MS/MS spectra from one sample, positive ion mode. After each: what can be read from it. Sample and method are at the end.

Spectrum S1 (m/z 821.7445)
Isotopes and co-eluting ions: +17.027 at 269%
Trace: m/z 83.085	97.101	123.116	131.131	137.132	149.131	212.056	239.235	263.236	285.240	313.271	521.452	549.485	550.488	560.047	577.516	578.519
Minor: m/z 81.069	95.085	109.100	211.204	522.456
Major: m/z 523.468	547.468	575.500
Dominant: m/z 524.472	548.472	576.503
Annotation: Best ion formula, uncertain: C51H98NO6+. What was isolated is the M+1 isotope of that ion. It comes off at 15.1 min. Energy setting: 27.

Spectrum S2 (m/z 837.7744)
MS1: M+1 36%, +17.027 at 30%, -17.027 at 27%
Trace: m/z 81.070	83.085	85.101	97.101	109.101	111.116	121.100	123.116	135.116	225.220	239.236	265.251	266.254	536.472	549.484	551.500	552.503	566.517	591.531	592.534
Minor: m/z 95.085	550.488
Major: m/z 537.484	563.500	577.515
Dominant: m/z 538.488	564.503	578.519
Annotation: The ion is C52H102NO6+. What was isolated is the M+1 isotope of that ion. It comes off at 15.1 min. Energy setting: 27.

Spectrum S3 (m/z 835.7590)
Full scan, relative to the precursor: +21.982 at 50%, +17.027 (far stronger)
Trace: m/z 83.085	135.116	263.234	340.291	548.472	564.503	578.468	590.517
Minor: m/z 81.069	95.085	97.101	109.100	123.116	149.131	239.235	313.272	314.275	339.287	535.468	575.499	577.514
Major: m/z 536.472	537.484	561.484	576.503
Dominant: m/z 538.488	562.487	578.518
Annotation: Best ion formula, uncertain: C52H100NO6+. What was isolated is the M+1 isotope of that ion. It comes off at 15.1 min. Energy setting: 27.

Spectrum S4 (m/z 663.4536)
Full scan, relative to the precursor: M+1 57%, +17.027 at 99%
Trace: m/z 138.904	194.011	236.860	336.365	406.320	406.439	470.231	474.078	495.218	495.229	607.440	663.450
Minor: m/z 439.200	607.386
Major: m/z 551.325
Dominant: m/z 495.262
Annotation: [M+H]+ of C42H63O4P; probably Tris(2,4-di-tert-butylphenyl)phosphate, CC(C)(C)c1ccc(OP(=O)(Oc2ccc(C(C)(C)C)cc2C(C)(C)C)Oc2ccc(C(C)(C)C)cc2C(C)(C)C)c(C(C)(C)C)c1 or a near isomer. Class: Organic phosphoric acids and derivatives. It comes off at 15.2 min. Energy setting: 27.
Chance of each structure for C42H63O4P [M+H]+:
  Tris(2,4-di-tert-butylphenyl)phosphate, CC(C)(C)c1ccc(OP(=O)(Oc2ccc(C(C)(C)C)cc2C(C)(C)C)Oc2ccc(C(C)(C)C)cc2C(C)(C)C)c(C(C)(C)C)c1 0.40
  tris(3,5-ditert-butylphenyl) phosphate, CC(C)(C)c1cc(OP(=O)(Oc2cc(C(C)(C)C)cc(C(C)(C)C)c2)Oc2cc(C(C)(C)C)cc(C(C)(C)C)c2)cc(C(C)(C)C)c1 0.04
  not listed 0.56
Assigned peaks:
  m/z 663.450 C42H64O4P+ (precursor)
  m/z 607.386 C38H56O4P+ loss of C4H8
  m/z 551.325 C34H48O4P+
  m/z 495.262 C30H40O4P+
  m/z 439.200 C26H32O4P+

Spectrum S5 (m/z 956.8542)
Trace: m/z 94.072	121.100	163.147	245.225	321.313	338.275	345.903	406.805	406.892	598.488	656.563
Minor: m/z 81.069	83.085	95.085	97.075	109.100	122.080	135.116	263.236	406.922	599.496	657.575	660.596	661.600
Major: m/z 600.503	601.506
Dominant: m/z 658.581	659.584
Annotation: Best ion formula, uncertain: C61H112NO6+. What was isolated is the M+2 isotope of that ion. It comes off at 15.2 min. Energy setting: 27.

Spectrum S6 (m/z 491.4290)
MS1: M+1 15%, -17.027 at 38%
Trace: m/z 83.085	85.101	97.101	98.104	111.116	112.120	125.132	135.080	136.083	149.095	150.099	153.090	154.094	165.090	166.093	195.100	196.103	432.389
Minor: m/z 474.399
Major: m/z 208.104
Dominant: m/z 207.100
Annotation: [M+NH4]+ of C31H52O3; a weak lead is alpha-TOCHOPHERYL ACETATE, CC(=O)Oc1c(C)c(C)c2c(c1C)CCC(C)(CCCC(C)CCCC(C)CCCC(C)C)O2 or something close to it. Class: Prenol lipids. What was isolated is the M+1 isotope of that ion. It comes off at 15.5 min. Energy setting: 27.

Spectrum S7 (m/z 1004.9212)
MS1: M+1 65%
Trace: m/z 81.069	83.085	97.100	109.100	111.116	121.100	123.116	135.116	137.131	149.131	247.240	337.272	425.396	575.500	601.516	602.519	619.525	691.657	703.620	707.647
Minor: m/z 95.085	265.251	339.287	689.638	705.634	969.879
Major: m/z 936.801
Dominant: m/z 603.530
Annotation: Best ion formula, uncertain: C63H122NO7+. It comes off at 15.5 min. Energy setting: 27.
Assigned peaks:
  m/z 969.879 C63H117O6+ loss of H2O + NH3
  m/z 707.647 C45H87O5+
  m/z 705.634 C45H85O5+
  m/z 691.657 C45H87O4+
  m/z 689.638 C45H85O4+
  m/z 619.525 C39H71O5+
  m/z 603.530 C39H71O4+
  m/z 575.500 C37H67O4+
  m/z 339.287 C21H39O3+
  m/z 265.251 C18H33O+
  m/z 247.240 C18H31+
  m/z 135.116 C10H15+
  m/z 123.116 C9H15+
  m/z 121.100 C9H13+
  m/z 111.116 C8H15+
  m/z 109.100 C8H13+
  m/z 97.100 C7H13+
  m/z 95.085 C7H11+
  m/z 83.085 C6H11+
  m/z 81.069 C6H9+

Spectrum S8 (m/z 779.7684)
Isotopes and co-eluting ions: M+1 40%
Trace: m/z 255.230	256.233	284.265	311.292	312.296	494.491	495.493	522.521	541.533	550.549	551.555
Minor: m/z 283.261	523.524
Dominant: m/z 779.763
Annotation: Best ion formula, uncertain: C50H100NO4+. What was isolated is the M+1 isotope of that ion. It comes off at 15.6 min. Energy setting: 27.

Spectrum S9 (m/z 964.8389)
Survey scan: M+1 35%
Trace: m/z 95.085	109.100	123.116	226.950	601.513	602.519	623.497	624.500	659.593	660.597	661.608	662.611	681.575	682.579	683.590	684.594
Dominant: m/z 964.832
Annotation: Best ion formula, uncertain: C61H112NaO6+. What was isolated is the M+1 isotope of that ion. It comes off at 15.9 min. Energy setting: 27.

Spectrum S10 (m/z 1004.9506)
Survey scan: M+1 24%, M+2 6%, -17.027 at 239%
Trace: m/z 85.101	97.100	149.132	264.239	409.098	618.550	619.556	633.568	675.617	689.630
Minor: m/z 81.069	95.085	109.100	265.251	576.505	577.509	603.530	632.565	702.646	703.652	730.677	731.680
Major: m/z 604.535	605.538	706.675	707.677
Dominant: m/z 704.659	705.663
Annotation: The ion is C64H124NO6+. Class: Glycerolipids. What was isolated is the M+2 isotope of that ion. It comes off at 16.5 min. Energy setting: 27.

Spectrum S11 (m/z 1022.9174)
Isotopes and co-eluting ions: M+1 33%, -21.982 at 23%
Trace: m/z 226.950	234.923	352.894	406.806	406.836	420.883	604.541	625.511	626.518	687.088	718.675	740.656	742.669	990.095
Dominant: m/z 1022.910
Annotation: Best ion formula, uncertain: C67H121O6+. What was isolated is the M+1 isotope of that ion. It comes off at 16.6 min. Energy setting: 27.

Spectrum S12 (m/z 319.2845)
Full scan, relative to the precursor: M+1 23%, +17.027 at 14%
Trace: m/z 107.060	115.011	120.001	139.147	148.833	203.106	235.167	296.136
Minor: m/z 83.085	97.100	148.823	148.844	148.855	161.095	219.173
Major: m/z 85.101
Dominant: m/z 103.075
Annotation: [M+H]+ of C18H38O4; a weak lead is Triethylene Glycol Monododecyl Ether, CCCCCCCCCCCCOCCOCCOCCO or something close to it. The call may need more than this one scan. It comes off at 16.7 min. Energy setting: 27.
Chance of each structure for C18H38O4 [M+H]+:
  Triethylene Glycol Monododecyl Ether, CCCCCCCCCCCCOCCOCCOCCO 0.36
  not listed 0.64
Assigned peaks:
  m/z 139.147 C10H19+
  m/z 103.075 C5H11O2+
  m/z 97.100 C7H13+
  m/z 85.101 C6H13+
  m/z 83.085 C6H11+

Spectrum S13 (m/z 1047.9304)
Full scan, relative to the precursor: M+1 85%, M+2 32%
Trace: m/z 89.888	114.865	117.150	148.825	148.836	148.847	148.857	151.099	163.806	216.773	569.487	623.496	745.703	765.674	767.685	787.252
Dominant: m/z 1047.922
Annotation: The ion is C67H124NaO6+. Another ion of the same compound would help confirm this. It comes off at 16.7 min. Energy setting: 27.

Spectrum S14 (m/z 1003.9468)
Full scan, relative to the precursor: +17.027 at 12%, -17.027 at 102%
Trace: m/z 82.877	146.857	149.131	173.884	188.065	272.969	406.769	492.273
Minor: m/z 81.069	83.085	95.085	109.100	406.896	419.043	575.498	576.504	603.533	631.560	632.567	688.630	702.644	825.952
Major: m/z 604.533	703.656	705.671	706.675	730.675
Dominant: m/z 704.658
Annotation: Best ion formula, uncertain: C64H124NO6+. It comes off at 16.7 min. Energy setting: 27.

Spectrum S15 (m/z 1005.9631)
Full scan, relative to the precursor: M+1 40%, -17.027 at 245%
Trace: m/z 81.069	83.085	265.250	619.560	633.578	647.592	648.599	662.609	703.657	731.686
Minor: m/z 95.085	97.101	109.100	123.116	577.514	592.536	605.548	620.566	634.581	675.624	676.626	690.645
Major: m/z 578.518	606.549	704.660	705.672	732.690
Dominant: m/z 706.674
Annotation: Best ion formula, uncertain: C64H126NO6+. It comes off at 16.8 min. Energy setting: 27.

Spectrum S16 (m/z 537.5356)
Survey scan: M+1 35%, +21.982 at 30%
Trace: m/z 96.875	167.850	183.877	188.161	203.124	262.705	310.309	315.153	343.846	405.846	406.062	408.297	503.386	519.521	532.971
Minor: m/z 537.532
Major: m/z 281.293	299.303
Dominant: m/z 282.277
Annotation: [M+H]+ of C34H68N2O2; probably N-[2-(hexadecanoylamino)ethyl]hexadecanamide, CCCCCCCCCCCCCCCC(=O)NCCNC(=O)CCCCCCCCCCCCCCC or a near isomer. Class: Fatty Acyls. It comes off at 17.4 min. Energy setting: 27.
Chance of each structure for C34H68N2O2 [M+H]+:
  N-[2-(hexadecanoylamino)ethyl]hexadecanamide, CCCCCCCCCCCCCCCC(=O)NCCNC(=O)CCCCCCCCCCCCCCC 0.72
  2-hexyl-N-[2-(2-hexyldecanoylamino)ethyl]decanamide, CCCCCCCCC(CCCCCC)C(=O)NCCNC(=O)C(CCCCCC)CCCCCCCC 0.04
  not listed 0.24
Assigned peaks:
  m/z 537.532 C34H69N2O2+ (precursor)
  m/z 299.303 C18H39N2O+
  m/z 282.277 C18H36NO+
  m/z 281.293 C18H37N2+

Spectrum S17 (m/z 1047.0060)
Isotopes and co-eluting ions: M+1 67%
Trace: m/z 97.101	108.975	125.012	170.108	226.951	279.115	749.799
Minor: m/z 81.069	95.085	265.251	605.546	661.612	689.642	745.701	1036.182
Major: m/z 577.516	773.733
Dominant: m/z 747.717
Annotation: C67H132NO6+; most likely C67H128O6 as [M+NH4]+. No structure assigned. It comes off at 17.5 min. Energy setting: 27.
Assigned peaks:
  m/z 773.733 C51H97O4+
  m/z 747.717 C49H95O4+
  m/z 745.701 C49H93O4+
  m/z 689.642 C45H85O4+
  m/z 661.612 C43H81O4+
  m/z 605.546 C39H73O4+
  m/z 577.516 C37H69O4+
  m/z 265.251 C18H33O+
  m/z 97.101 C7H13+
  m/z 95.085 C7H11+
  m/z 81.069 C6H9+

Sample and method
Source: Helicoverpa armigera
Mass spectrometer: Thermo Fusion Tribrid Orbitrap
Time: early response (0.5-6 h)
Medium: artificial diet
Method: positive mode
Material: whole larvae
Treatment: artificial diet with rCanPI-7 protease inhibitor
This injection: sample source: Early
Data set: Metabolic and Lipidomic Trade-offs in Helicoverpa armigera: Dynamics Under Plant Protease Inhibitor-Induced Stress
